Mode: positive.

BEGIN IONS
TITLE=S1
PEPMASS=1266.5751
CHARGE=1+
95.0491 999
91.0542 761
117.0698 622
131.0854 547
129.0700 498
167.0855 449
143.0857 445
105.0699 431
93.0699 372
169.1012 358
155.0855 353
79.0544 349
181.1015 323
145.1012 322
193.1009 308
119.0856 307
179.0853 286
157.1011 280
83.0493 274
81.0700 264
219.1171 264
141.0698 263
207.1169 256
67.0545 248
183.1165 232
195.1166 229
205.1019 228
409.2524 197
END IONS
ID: Low-mass fragments fit 169.1012 C13H13+, 157.1011 C12H13+, 155.0855 C12H11+, 145.1012 C11H13+, 143.0857 C11H11+, 141.0698 C11H9+, 131.0854 C10H11+, 129.0700 C10H9+, 119.0856 C9H11+, 117.0698 C9H9+, 105.0699 C8H9+, 93.0699 C7H9+, 91.0542 C7H7+, 81.0700 C6H9+, 79.0544 C6H7+, 67.0545 C5H7+. Commonly read as 91.0542 (benzyl or tropylium), though other structures fit. RT 236 s.

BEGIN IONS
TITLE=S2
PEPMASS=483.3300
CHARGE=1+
125.0961 999
447.3072 951 C27H43O5+
95.0855 938 C7H11+
123.0805 882
180.9897 862
93.0699 831 C7H9+
107.0855 793 C8H11+
81.0700 773 C6H9+
109.1012 760 C8H13+
429.3014 747 C27H41O4+
121.1012 619
99.0441 618 C5H7O2+
111.0804 534 C7H11O+
183.1016 527 C10H15O3+
99.0805 512 C6H11O+
465.3226 504 C27H45O6+
97.1012 501 C7H13+
133.1012 491
109.0648 490 C7H9O+
153.0912 484 C9H13O2+
151.1118 476 C10H15O+
119.0854 462 C9H11+
127.1117 440 C8H15O+
137.0962 436 C9H13O+
149.0961 427
155.1069 426 C9H15O2+
147.1170 420 C11H15+
95.0491 407 C6H7O+
END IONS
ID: The ion is C27H47O7+. This scan alone may not settle the call. (p = 0.95). RT 236 s.

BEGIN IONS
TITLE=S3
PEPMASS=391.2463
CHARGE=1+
391.2460 999 C21H36NaO5+ precursor
149.0233 118 C8H5O3+
149.0598 103 C9H9O2+
95.0855 67 C7H11+
59.0495 64 C3H7O+
105.0335 63 C7H5O+
81.0700 56 C6H9+
109.1012 49 C8H13+
71.0858 45 C5H11+
57.0704 44 C4H9+
99.0805 41 C6H11O+
93.0698 41 C7H9+
107.0856 38 C8H11+
357.2639 37
125.0960 36
121.1011 36
133.1013 34
151.1118 32 C10H15O+
99.0440 32 C5H7O2+
127.1116 31 C8H15O+
85.0648 31 C5H9O+
109.0648 29 C7H9O+
69.0702 28 C5H9+
123.0803 28
163.0754 27 C10H11O2+
83.0856 27 C6H11+
119.0857 26 C9H11+
83.0493 24 C5H7O+
END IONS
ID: C21H36NaO5+; most likely C21H36O5 as [M+Na]+. No structure assigned. This scan alone may not settle the call. (p = 0.88). RT 236 s.

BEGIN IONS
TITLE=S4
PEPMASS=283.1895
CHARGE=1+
195.1380 999 C12H19O2+
95.0855 365 C7H11+
109.1012 340 C8H13+
81.0700 227 C6H9+
107.0855 209 C8H11+
135.0804 176
139.0753 169 C8H11O2+
93.0699 169 C7H9+
137.0960 168 C9H13O+
121.1011 166
249.1846 162
57.0703 159 C4H9+
99.0805 159 C6H11O+
125.0960 153
71.0858 145 C5H11+
149.1326 143 C11H17+
109.0649 141 C7H9O+
196.1413 137
69.0702 133 C5H9+
267.1949 128
283.1899 128 C16H27O4+ precursor
67.0546 121 C5H7+
137.0598 118 C8H9O2+
139.1115 114 C9H15O+
123.0804 112
119.0855 111 C9H11+
97.0649 111 C6H9O+
99.0441 108 C5H7O2+
END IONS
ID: C16H27O4+; most likely C16H26O4 as [M+H]+. No structure assigned. (p = 0.87). RT 236 s.

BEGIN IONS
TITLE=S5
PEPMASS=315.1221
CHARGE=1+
149.0597 999 C9H9O2+ (piece *CCOC(=O)c1ccccc1)
105.0334 184 C7H5O+ benzoyl
150.0630 100
END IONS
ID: Likely Diethylene glycol dibenzoate, O=C(OCCOCCOC(=O)c1ccccc1)c1ccccc1 (C18H18O5, [M+H]+). (p = 0.84). RT 238 s.
Candidates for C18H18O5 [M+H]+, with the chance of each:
- 0.84 Diethylene glycol dibenzoate, O=C(OCCOCCOC(=O)c1ccccc1)c1ccccc1
- 0.16 not listed

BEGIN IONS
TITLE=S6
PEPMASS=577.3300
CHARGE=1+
227.1278 999 C12H19O4+
125.0961 842
275.1252 771 C14H20NaO4+
577.3334 663 C30H50NaO9+ precursor
81.0701 540 C6H9+
97.1011 536 C7H13+
107.0855 530 C8H11+
95.0856 507 C7H11+
245.1384 507 C12H21O5+
189.1122 502 C9H17O4+
109.1012 466 C8H13+
67.0546 406 C5H7+
93.0700 347 C7H9+
133.1012 321
217.1437 286 C11H21O4+
83.0856 265 C6H11+
361.1988 258
55.0548 242 C4H7+
121.1011 233
123.0805 226
99.0441 224 C5H7O2+
135.0804 216
163.1118 214 C11H15O+
69.0702 205 C5H9+
97.0648 204 C6H9O+
119.0857 202 C9H11+
79.0544 200 C6H7+
111.0803 198 C7H11O+
END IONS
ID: Ion formula probably C30H50NaO9+. This scan alone may not settle the call. (p = 0.74). RT 239 s.

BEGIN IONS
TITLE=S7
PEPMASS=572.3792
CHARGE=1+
59.0496 999 C3H7O+
109.1012 623 C8H13+
125.0960 577
107.0855 425 C8H11+
127.1117 404 C8H15O+
123.0804 381
95.0854 352 C7H11+
209.1535 333 C13H21O2+
81.0700 327 C6H9+
143.1066 282 C8H15O2+
71.0494 282 C4H7O+
93.0699 279 C7H9+
151.1118 278 C10H15O+
313.2729 258 C19H37O3+
85.0648 255 C5H9O+
121.1012 233
97.1011 227 C7H13+
227.1277 224 C12H19O4+
109.0648 223 C7H9O+
83.0493 222 C5H7O+
95.0491 218 C6H7O+
99.0441 214 C5H7O2+
133.1009 199
55.0547 173 C4H7+
99.0804 170 C6H11O+
83.0856 165 C6H11+
135.0801 154
119.0854 154 C9H11+
END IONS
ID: Ion formula probably C30H54NO9+. This ion alone may not settle the call. (p = 0.63). RT 238 s.

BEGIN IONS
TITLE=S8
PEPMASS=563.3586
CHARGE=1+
563.3608 999 C30H52NaO8+ precursor
125.0961 843
227.1279 698 C12H19O4+
97.1012 442 C7H13+
189.1120 408 C9H17O4+
245.1376 405
95.0856 379 C7H11+
81.0701 349 C6H9+
107.0855 343 C8H11+
97.0648 336 C6H9O+
109.1012 318 C8H13+
201.1482 315 C11H21O3+
99.0804 309 C6H11O+
57.0704 307 C4H9+
93.0699 293 C7H9+
139.0755 282 C8H11O2+
83.0857 266 C6H11+
111.0806 265 C7H11O+
127.1119 244 C8H15O+
67.0546 244 C5H7+
121.1013 243
123.0804 219
71.0859 218 C5H11+
371.2448 211 C20H35O6+
55.0547 203 C4H7+
149.0963 192
133.1010 188
153.0910 174 C9H13O2+
END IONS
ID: C30H52NaO8+; most likely C30H52O8 as [M+Na]+. No structure assigned. This scan alone may not settle the call. (p = 0.72). RT 239 s.

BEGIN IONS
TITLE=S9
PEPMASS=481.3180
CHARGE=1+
481.3168 999 C27H45O7+ precursor
95.0855 171 C7H11+
125.0961 163
107.0855 153 C8H11+
183.1017 147 C10H15O3+
133.1012 142
81.0700 140 C6H9+
93.0699 128 C7H9+
109.1013 128 C8H13+
123.0803 120
147.1168 118 C11H15+
121.1013 111
99.0440 109 C5H7O2+
109.0646 108 C7H9O+
127.1116 101 C8H15O+
153.0910 96 C9H13O2+
99.0805 92 C6H11O+
149.0960 91
165.0907 88 C10H13O2+
135.0804 85
151.1115 85 C10H15O+
145.1009 83 C11H13+
167.1066 82 C10H15O2+
119.0858 82 C9H11+
137.0962 82 C9H13O+
135.1171 80 C10H15+
111.0802 77 C7H11O+
85.0648 74 C5H9O+
END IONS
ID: The ion is C27H45O7+. This scan alone may not settle the call. (p = 0.95). RT 238 s.

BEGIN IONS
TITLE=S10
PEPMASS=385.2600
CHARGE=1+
121.1012 999
57.0703 989 C4H9+
81.0700 912 C6H9+
139.1117 888 C9H15O+
95.0855 852 C7H11+
93.0699 787 C7H9+
107.0855 781 C8H11+
175.1480 724 C13H19+
109.1012 639 C8H13+
135.1168 612 C10H15+
127.1117 603 C8H15O+
133.1011 589
351.2533 520
119.0855 501 C9H11+
99.0804 479 C6H11O+
385.2571 472 C21H37O6+ precursor
203.1274 462 C10H19O4+
97.0648 441 C6H9O+
125.0961 420
69.0702 400 C5H9+
67.0546 380 C5H7+
99.0441 372 C5H7O2+
111.0804 367 C7H11O+
105.0699 362 C8H9+
71.0495 345 C4H7O+
193.1592 322 C13H21O+
97.1011 320 C7H13+
163.0753 317 C10H11O2+
END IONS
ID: Ion formula probably C21H37O6+. (p = 0.67). RT 240 s.

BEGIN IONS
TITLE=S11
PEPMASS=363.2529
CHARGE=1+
209.1173 999 C12H17O3+
95.0855 189 C7H11+
363.2518 187 C22H35O4+ precursor
125.0597 172 C7H9O2+
109.1012 161 C8H13+
121.1012 151
127.1117 136 C8H15O+
210.1208 122
107.0855 121 C8H11+
81.0700 110 C6H9+
93.0699 110 C7H9+
327.2544 101
149.1326 100 C11H17+
69.0702 98 C5H9+
191.1066 92 C12H15O2+
57.0703 90 C4H9+
163.1117 85 C11H15O+
123.0804 82
133.1011 81
97.0648 78 C6H9O+
119.0855 76 C9H11+
149.0597 75 C9H9O2+
149.0961 74
99.0441 71 C5H7O2+
99.0804 71 C6H11O+
135.1169 71 C10H15+
83.0856 69 C6H11+
175.0964 67 C8H15O4+
END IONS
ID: C22H35O4+; most likely C22H34O4 as [M+H]+. No structure assigned. (p = 0.80). RT 235 s.

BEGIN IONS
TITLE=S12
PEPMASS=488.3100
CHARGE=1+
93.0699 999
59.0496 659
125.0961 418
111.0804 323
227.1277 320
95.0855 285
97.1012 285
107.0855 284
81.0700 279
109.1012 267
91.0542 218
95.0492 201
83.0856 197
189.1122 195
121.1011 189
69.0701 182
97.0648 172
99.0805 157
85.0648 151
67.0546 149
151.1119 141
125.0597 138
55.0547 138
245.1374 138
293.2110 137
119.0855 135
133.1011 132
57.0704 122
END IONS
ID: Low-mass fragments fit 119.0855 C9H11+, 109.1012 C8H13+, 107.0855 C8H11+, 97.1012 C7H13+, 95.0855 C7H11+, 93.0699 C7H9+, 91.0542 C7H7+, 83.0856 C6H11+, 81.0700 C6H9+, 69.0701 C5H9+, 67.0546 C5H7+, 59.0496 C3H7O+, 57.0704 C4H9+, 55.0547 C4H7+. Commonly read as 91.0542 (benzyl or tropylium), though other structures fit. RT 239 s.

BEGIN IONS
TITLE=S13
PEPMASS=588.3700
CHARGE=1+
59.0496 999 C3H7O+
125.0961 647
227.1279 620 C12H19O4+
107.0855 350 C8H11+
189.1122 326 C9H17O4+
97.1012 278 C7H13+
245.1380 278 C12H21O5+
95.0856 234 C7H11+
143.1067 214 C8H15O2+
81.0700 210 C6H9+
93.0699 193 C7H9+
291.1947 179 C18H27O3+
71.0494 165 C4H7O+
109.1013 161 C8H13+
123.0804 159
55.0547 148 C4H7+
95.0492 148 C6H7O+
83.0857 146 C6H11+
83.0493 146 C5H7O+
67.0546 142 C5H7+
121.1013 136
85.0650 125 C5H9O+
99.0440 124 C5H7O2+
153.0910 114 C9H13O2+
109.0650 113 C7H9O+
119.0857 109 C9H11+
135.0805 106
97.0647 104 C6H9O+
END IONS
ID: C30H54NO10+; most likely C30H50O10 as [M+NH4]+. No structure assigned. This scan alone may not settle the call. (p = 0.81). RT 235 s.

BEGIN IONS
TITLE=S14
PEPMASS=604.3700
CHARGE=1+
227.1278 999 C12H19O4+
125.0961 533
245.1381 408 C12H21O5+
189.1120 395 C9H17O4+
97.1012 283 C7H13+
109.1012 257 C8H13+
107.0854 211 C8H11+
59.0496 204 C3H7O+
95.0855 196 C7H11+
81.0700 194 C6H9+
93.0699 167 C7H9+
155.1067 165 C9H15O2+
67.0545 145 C5H7+
99.0804 145 C6H11O+
83.0856 138 C6H11+
228.1312 137
133.1010 134
171.1019 130 C9H15O3+
55.0547 127 C4H7+
121.1012 120
163.1118 119 C11H15O+
569.3286 118 C30H49O10+
71.0858 111 C5H11+
137.0963 110 C9H13O+
399.2367 101 C21H35O7+
83.0493 100 C5H7O+
135.0805 97
119.0855 97 C9H11+
END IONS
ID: Ion formula probably C30H54NO11+. RT 239 s.

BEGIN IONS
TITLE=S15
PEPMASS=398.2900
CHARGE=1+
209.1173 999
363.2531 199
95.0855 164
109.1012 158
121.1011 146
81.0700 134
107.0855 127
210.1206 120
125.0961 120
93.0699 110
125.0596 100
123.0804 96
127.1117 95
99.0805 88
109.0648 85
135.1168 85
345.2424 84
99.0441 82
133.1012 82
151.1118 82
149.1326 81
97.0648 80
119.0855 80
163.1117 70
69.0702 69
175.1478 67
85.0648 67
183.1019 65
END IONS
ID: Neutral losses: H2O + NH3 to 363.2531. Ranked ion formulas (unconfirmed): C22H40NO5+ (95% of fragment height). Assuming C22H40NO5+: main product ions: 363.2531 C22H35O4+, 345.2424 C22H33O3+, 209.1173 C12H17O3+, 183.1019 C10H15O3+, 175.1478 C13H19+, 163.1117 C11H15O+, 151.1118 C10H15O+, 149.1326 C11H17+, 135.1168 C10H15+, 127.1117 C8H15O+, 125.0596 C7H9O2+, 119.0855 C9H11+, 109.1012 C8H13+, 109.0648 C7H9O+, 107.0855 C8H11+, 99.0805 C6H11O+, 99.0441 C5H7O2+, 97.0648 C6H9O+, 95.0855 C7H11+, 93.0699 C7H9+, 85.0648 C5H9O+, 81.0700 C6H9+, 69.0702 C5H9+. RT 235 s.

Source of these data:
Organism: Homo sapiens
Instrument: Q Exactive
Time: day 3
Method: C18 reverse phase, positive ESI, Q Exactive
Material: oral cavity swab
Extract: ethanol-water (9:1)
Tags: SEED, untargeted metabolomics, fecal
